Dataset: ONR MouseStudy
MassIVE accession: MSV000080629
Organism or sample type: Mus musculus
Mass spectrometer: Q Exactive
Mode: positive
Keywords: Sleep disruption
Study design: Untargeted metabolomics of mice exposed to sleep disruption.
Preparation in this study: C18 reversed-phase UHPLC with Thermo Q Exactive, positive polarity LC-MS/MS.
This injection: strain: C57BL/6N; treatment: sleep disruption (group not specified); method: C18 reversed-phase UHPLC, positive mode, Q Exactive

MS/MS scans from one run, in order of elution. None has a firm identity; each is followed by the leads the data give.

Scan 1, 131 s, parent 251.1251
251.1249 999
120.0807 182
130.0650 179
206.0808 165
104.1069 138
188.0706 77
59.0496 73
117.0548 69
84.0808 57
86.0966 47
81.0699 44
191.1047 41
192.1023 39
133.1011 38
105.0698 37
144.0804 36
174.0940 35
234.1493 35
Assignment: Precursor loses C2H4O2 to 191.1047. Small ions: 144.0804 C10H10N+, 130.0650 C9H8N+, 120.0807 C8H10N+, 117.0548 C5H9O3+, 104.1069 C5H14NO+, 86.0966 C5H12N+, 84.0808 C5H10N+, 81.0699 C6H9+, 59.0496 C3H7O+. Often a marker: 130.0650 (indole methylene), 120.0807 (phenylalanine immonium), 104.1069 (choline); isomers are possible.

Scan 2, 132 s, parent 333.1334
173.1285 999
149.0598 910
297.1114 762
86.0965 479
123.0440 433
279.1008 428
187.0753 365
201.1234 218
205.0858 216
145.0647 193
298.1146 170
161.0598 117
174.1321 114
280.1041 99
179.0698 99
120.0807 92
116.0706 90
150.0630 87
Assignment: Precursor loses 2 H2O to 297.1114, 3 H2O to 279.1008, C6H10O4 to 187.0753. Small ions: 120.0807 C8H10N+, 116.0706 C5H10NO2+, 86.0965 C5H12N+. Often a marker: 86.0965 (leucine or isoleucine immonium); isomers are possible.

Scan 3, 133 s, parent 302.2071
143.1179 999 C7H15N2O+
86.0965 597 C5H12N+
171.1128 200 C8H15N2O2+
132.1019 127 C6H14NO2+
75.0556 113 C2H7N2O+
144.1215 73
162.0549 45 C9H8NO2+
70.0655 33
180.1017 30
Assignment: Tentatively Gly-Leu-Ile, CCC(C)C(NC(=O)C(CC(C)C)NC(=O)CN)C(=O)O or a related isomer (C14H27N3O4, [M+H]+).
Possible structures for C14H27N3O4 [M+H]+ (probability): Gly-Ile-Ile, CCC(C)C(NC(=O)C(NC(=O)CN)C(C)CC)C(=O)O: 17%; Gly-Leu-Ile, CCC(C)C(NC(=O)C(CC(C)C)NC(=O)CN)C(=O)O: 5%; Gly-Ile-Leu, CCC(C)C(NC(=O)CN)C(=O)NC(CC(C)C)C(=O)O: 4%; none of these: 74%

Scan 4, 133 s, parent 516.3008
89.0597 999 C4H9O2+
133.0858 550 C6H13O3+
87.0441 384 C4H7O2+
99.0440 381 C5H7O2+
111.0440 239 C6H7O2+
155.0702 223 C8H11O3+
499.2745 198 C22H43O12+
69.0338 152 C4H5O+
125.0596 103 C7H9O2+
177.1123 101 C8H17O4+
83.0492 93 C5H7O+
305.1586 70
173.0808 64 C8H13O4+
131.0702 62 C6H11O3+
261.1326 61 C12H21O6+
500.2775 58
151.0964 53 C6H15O4+
199.0962 51 C10H15O4+
Assignment: Best ion formula, uncertain: C22H46NO12+.
Possible structures for C22H42O12 [M+NH4]+ (probability): OCCOCCOCCOCCOC1COC2C(OCCOCCOCCOCCO)COC12: 28%; O=C(CCCCC(=O)OCCOCCOCCOCCO)OCCOCCOCCOCCO: 6%; OCCOCCOCCOCCOCCOC1COC2C(OCCOCCOCCO)COC12 (in silico): 3%; none of these: 63%

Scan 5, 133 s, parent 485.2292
423.2276 999 C25H31N2O4+
295.1557 328 C19H21NO2+•
424.2308 296
86.0965 234 C5H12N+
255.0735 229 C11H13NO6+•
294.1480 220 C19H20NO2+
180.1019 171 C10H14NO2+
363.2067 168 C23H27N2O2+
70.0655 166 C4H8N+
84.0808 125 C5H10N+
467.2171 124 C26H31N2O6+
72.0811 114 C4H10N+
296.1624 107 C16H24O5+•
350.1982 103 C22H26N2O2+•
110.0713 100
244.1329 95 C15H18NO2+
116.0706 87 C5H10NO2+
156.0769 80
Assignment: Best ion formula, uncertain: C26H33N2O7+.

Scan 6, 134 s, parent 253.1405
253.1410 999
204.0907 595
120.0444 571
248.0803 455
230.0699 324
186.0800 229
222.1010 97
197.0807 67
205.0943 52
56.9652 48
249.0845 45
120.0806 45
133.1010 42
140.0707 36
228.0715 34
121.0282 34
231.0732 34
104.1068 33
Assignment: Composition C12H22NaO4+; not identified further. Another ion of the same compound would help confirm this. Some main peaks are unassigned, so the spectrum may be mixed.

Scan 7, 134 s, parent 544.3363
89.0597 999 C4H9O2+
133.0859 677 C6H13O3+
86.0965 450
499.2748 446 C22H43O12+
99.0441 441 C5H7O2+
87.0441 419 C4H7O2+
111.0441 321 C6H7O2+
70.0654 306
155.0704 280 C8H11O3+
72.0811 248
84.0809 184
177.1118 152 C8H17O4+
69.0337 151 C4H5O+
116.0705 141
110.0711 133
129.1021 129
83.0492 114 C5H7O+
195.1232 113 C8H19O5+
Assignment: Best ion formula, uncertain: C24H50NO12+.

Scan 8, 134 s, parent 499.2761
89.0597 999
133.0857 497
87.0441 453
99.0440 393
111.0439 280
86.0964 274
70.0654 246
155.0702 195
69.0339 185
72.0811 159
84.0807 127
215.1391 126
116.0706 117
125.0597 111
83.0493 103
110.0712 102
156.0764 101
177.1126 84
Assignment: Small ions: 156.0764 C6H10N3O2+, 116.0706 C5H10NO2+, 89.0597 C4H9O2+, 87.0441 C4H7O2+, 86.0964 C5H12N+, 84.0807 C5H10N+, 83.0493 C5H7O+, 72.0811 C4H10N+, 70.0654 C4H8N+, 69.0339 C4H5O+. Often a marker: 89.0597 (polyethylene glycol unit), 86.0964 (leucine or isoleucine immonium), 70.0654 (proline immonium); isomers are possible.
